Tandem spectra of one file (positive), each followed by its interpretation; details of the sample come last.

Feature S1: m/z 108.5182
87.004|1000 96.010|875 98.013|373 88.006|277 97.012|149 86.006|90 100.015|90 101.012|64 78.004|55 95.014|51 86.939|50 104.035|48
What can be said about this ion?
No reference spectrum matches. No formula scored well. Retention time: 883 s.

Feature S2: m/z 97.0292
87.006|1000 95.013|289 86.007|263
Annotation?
Tentative composition C5H5O2+. This scan alone may not settle the call. Retention time: 888 s.

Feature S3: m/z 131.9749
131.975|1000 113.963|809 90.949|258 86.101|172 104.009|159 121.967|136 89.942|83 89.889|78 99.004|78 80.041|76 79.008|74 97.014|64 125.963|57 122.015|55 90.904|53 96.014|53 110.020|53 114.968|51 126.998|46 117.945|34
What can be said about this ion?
Reads as inorganic or metal-containing ion. Retention time: 894 s.

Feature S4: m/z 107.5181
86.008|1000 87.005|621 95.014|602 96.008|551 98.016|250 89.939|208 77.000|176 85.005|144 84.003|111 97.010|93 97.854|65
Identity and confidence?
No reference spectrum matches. No formula scored well. Retention time: 895 s.

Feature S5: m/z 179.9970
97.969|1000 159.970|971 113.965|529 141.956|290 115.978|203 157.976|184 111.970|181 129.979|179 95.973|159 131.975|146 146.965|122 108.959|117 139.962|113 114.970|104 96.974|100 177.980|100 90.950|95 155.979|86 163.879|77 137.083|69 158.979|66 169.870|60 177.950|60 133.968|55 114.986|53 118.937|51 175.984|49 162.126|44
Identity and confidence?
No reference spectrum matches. Tentative formulas, best first: C4H6NO5S+ 0.37. Retention time: 899 s.

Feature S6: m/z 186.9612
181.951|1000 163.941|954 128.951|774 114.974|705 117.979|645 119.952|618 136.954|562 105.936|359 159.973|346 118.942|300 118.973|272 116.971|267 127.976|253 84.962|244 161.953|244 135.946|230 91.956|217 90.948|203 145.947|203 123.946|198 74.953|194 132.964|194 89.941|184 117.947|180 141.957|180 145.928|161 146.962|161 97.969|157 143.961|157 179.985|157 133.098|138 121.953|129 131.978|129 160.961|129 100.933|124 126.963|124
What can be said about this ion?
Reads as inorganic or metal-containing ion. This scan alone may not settle the call. Retention time: 900 s.

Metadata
Species: Mus musculus
MS platform: Bruker impact HD (Q-TOF)
Study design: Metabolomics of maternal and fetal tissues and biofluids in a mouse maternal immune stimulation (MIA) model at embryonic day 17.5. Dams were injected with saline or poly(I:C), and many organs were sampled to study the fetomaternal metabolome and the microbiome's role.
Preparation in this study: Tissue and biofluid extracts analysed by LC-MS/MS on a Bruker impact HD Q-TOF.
Material: serum
Treatment: poly(I:C) (maternal immune stimulation)
Time: embryonic day 17.5
Data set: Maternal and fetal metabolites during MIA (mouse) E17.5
Keywords: Microbiome, pregnancy, fetomaternal
Accession: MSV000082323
